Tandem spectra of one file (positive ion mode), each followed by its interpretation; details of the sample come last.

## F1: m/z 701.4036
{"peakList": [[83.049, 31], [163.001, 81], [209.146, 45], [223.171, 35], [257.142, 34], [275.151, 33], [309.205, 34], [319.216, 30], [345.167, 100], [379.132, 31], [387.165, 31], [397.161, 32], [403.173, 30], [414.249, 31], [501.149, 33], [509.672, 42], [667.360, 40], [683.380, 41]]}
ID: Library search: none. Candidate ion formulas, none certain: C42H52F3N4O2+ 0.39. Retention 344 s.

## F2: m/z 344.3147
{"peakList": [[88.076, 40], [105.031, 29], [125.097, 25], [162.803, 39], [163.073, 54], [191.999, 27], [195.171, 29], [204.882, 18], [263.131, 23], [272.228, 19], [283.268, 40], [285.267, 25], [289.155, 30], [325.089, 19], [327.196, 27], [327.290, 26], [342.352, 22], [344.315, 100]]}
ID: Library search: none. Formula: undetermined. Precursor loses NH3 to 327.290. Low-mass fragments fit 125.097 C8H13O+, 88.076 C4H10NO+. Retention 374 s.

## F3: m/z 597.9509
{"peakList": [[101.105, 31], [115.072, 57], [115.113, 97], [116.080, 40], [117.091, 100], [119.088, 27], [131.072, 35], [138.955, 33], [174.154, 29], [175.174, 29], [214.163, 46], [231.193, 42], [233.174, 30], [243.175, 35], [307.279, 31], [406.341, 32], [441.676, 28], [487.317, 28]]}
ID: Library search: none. Formula: undetermined. Low-mass fragments fit 116.080 C4H10N3O+, 115.113 C7H15O+. Retention 546 s.

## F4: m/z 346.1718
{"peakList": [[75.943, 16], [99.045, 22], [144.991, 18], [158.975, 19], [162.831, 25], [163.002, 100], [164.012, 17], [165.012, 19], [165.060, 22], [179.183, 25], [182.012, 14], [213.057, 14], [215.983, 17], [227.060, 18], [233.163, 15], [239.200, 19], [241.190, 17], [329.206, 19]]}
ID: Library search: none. Formula: undetermined. Low-mass fragments fit 99.045 C5H7O2+. Retention 344 s.

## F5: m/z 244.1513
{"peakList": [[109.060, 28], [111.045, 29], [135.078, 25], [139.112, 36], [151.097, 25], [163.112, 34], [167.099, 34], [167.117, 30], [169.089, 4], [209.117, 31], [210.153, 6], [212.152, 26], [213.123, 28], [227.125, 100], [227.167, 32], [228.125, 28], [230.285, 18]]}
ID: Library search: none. Formula: undetermined. Precursor loses NH3 to 227.125. Retention 229 s.

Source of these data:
Organism or sample type: Homo sapiens
Mass spectrometer: maXis
Treatment: personal products resumed
Time: week 9
Method: C18 positive ESI, maXis Q-TOF
Material: skin swab, Arm
Clinical group: healthy
Dataset: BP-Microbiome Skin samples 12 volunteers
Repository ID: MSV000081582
